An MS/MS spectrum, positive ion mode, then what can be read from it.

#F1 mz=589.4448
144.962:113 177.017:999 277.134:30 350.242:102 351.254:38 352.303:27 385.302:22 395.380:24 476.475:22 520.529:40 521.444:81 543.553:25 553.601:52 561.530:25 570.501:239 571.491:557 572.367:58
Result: Ion formula probably C36H61O6+. Confidence 0.53. Retention 863 s.
Fragment ions: m/z 177.017 C9H5O4+ | m/z 350.242 C21H34O4+•

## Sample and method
Source given for the study: soil microbial community
MS platform: LTQ Orbitrap Velos Pro
Treatment: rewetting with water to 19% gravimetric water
Time: 20 min after wet-up
Material: arid grassland soil
Method: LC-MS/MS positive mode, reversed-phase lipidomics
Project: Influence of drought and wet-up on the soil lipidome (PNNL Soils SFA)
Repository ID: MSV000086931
